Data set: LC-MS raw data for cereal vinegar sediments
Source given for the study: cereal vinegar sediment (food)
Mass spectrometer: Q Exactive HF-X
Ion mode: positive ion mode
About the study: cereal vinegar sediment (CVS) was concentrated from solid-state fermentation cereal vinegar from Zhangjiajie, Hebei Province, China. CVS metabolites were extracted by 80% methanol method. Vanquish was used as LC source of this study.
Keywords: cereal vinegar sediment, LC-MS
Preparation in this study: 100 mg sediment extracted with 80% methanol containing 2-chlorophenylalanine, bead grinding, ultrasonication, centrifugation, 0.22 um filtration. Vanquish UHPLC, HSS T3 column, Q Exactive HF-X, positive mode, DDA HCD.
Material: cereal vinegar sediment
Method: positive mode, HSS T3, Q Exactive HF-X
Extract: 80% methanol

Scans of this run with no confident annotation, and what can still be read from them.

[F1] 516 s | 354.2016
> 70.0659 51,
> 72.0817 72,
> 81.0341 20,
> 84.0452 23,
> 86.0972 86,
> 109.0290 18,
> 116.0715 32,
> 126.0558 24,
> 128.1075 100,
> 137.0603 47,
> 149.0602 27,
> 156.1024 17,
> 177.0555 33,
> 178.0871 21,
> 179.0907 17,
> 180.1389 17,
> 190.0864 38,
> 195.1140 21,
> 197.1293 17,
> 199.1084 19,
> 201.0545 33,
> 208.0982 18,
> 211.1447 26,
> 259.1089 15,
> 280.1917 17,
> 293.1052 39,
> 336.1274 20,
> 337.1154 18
Fragments with one fitting formula: 156.1024 C8H14NO2+, 128.1075 C7H14NO+, 126.0558 C6H8NO2+, 116.0715 C5H10NO2+, 109.0290 C6H5O2+, 86.0972 C5H12N+, 84.0452 C4H6NO+, 81.0341 C5H5O+, 72.0817 C4H10N+, 70.0659 C4H8N+. Commonly read as 86.0972 (leucine or isoleucine immonium), 84.0452 (glutamate or glutamine fragment), 70.0659 (proline immonium), though other structures fit. Tentative formulas, best first: C17H28N3O5+ (81% of fragment height). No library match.

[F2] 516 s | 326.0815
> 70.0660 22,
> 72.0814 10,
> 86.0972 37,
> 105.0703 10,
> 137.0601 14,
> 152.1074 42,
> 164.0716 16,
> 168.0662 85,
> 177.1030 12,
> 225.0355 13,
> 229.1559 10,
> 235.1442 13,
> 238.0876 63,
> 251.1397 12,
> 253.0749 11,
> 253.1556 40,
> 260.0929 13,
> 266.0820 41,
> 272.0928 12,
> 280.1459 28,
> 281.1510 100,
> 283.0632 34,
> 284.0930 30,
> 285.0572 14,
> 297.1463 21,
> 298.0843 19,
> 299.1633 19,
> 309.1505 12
Fragments with one fitting formula: 168.0662 C8H10NO3+, 152.1074 C9H14NO+, 105.0703 C8H9+, 86.0972 C5H12N+, 72.0814 C4H10N+, 70.0660 C4H8N+. Commonly read as 86.0972 (leucine or isoleucine immonium), 70.0660 (proline immonium), though other structures fit. Formula: undetermined. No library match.

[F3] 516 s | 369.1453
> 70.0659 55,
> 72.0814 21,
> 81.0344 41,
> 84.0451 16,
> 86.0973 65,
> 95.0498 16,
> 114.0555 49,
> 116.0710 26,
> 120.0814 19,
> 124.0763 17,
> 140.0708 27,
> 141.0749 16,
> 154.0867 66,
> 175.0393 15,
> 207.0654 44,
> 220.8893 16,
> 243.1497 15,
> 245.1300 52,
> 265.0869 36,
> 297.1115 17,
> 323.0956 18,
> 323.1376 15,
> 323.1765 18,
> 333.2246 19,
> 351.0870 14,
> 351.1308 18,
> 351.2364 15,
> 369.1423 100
Tentative formulas, best first: C20H21N2O5+ (77% of fragment height). If right, neutral C20H20N2O5, [M+H]+. If C20H21N2O5+: assigned ions: 265.0869 C17H13O3+, 245.1300 C14H17N2O2+, 207.0654 C11H11O4+, 175.0393 C10H7O3+, 154.0867 C8H12NO2+, 140.0708 C7H10NO2+, 124.0763 C7H10NO+, 120.0814 C8H10N+, 116.0710 C5H10NO2+, 114.0555 C5H8NO2+, 95.0498 C6H7O+, 86.0973 C5H12N+, 84.0451 C4H6NO+, 81.0344 C5H5O+, 72.0814 C4H10N+, 70.0659 C4H8N+. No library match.

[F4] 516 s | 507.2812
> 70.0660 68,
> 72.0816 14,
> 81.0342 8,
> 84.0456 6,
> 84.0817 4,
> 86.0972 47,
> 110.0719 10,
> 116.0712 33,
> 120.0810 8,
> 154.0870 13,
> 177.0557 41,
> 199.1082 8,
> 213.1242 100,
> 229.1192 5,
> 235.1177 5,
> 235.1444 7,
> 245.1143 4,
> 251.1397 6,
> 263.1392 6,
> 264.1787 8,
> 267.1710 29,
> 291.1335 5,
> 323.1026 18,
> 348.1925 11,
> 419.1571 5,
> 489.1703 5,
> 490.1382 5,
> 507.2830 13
Best ion formula, uncertain: C25H39N4O7+. The call may need more than this one scan. Confidence 0.57.
Annotated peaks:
  70.0660 C4H8N+
  72.0816 C4H10N+
  81.0342 C5H5O+
  84.0456 C4H6NO+
  84.0817 C5H10N+
  86.0972 C5H12N+
  110.0719 C5H8N3+
  116.0712 C5H10NO2+
  120.0810 C8H10N+
  154.0870 C8H12NO2+
  177.0557 C10H9O3+
  199.1082 C9H15N2O3+
  213.1242 C10H17N2O3+
  229.1192 C10H17N2O4+
  235.1444 C13H19N2O2+
  245.1143 C10H17N2O5+
  251.1397 C13H19N2O3+
  267.1710 C14H23N2O3+
  323.1026 C15H17NO7+•
  348.1925 C18H26N3O4+
  507.2830 C25H39N4O7+ precursor

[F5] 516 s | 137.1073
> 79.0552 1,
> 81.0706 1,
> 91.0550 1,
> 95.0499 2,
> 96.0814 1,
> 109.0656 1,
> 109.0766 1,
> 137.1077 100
Composition C8H13N2+; not identified further. Confidence 0.98.
Annotated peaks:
  79.0552 C6H7+ (loss of C2H6N2)
  81.0706 C6H9+ (loss of C2H4N2)
  91.0550 C7H7+ (loss of CH6N2)
  96.0814 C6H10N+ (loss of C2H3N)
  109.0766 C6H9N2+ (loss of C2H4)
  137.1077 C8H13N2+ precursor

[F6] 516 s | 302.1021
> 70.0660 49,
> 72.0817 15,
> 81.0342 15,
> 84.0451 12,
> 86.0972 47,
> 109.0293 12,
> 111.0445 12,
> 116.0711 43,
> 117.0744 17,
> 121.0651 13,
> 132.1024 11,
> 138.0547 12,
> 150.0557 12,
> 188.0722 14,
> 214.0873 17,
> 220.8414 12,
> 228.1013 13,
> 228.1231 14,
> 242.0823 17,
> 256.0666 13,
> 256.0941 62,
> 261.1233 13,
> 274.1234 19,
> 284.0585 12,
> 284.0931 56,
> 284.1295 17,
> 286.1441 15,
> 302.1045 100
Likely formula C16H15NO5 ([M+H]+, ion C16H16NO5+). Confidence 0.89.
Annotated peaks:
  70.0660 C4H8N+
  72.0817 C4H10N+
  81.0342 C5H5O+
  84.0451 C4H6NO+
  109.0293 C6H5O2+
  111.0445 C6H7O2+
  116.0711 C5H10NO2+
  121.0651 C8H9O+
  138.0547 C7H8NO2+
  150.0557 C8H8NO2+
  188.0722 C11H10NO2+
  214.0873 C13H12NO2+ (loss of C3H4O3)
  242.0823 C14H12NO3+ (loss of C2H4O2)
  284.0931 C16H14NO4+ (loss of H2O)
  302.1045 C16H16NO5+ precursor

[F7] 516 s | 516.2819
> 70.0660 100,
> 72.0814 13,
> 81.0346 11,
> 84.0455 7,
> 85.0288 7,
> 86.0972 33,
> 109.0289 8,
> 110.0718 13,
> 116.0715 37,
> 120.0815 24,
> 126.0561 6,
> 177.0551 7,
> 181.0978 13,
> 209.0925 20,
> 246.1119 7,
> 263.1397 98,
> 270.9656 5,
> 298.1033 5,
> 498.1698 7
Fragments with one fitting formula: 126.0561 C6H8NO2+, 120.0815 C8H10N+, 116.0715 C5H10NO2+, 110.0718 C5H8N3+, 109.0289 C6H5O2+, 86.0972 C5H12N+, 85.0288 C4H5O2+, 72.0814 C4H10N+, 70.0660 C4H8N+. Commonly read as 120.0815 (phenylalanine immonium), 86.0972 (leucine or isoleucine immonium), 70.0660 (proline immonium), though other structures fit. Formula: undetermined. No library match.

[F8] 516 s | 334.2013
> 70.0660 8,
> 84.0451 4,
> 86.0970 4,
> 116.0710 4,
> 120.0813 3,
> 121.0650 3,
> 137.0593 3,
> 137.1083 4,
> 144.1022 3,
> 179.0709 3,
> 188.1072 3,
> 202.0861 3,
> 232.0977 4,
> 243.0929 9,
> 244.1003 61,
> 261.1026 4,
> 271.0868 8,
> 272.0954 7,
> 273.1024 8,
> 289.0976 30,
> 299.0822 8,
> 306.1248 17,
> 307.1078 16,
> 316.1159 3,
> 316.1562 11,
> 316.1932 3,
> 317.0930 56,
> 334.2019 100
Probably not a sample metabolite as such: calcium adduct ion, CaC13H32N3O4+. Confidence 0.57.
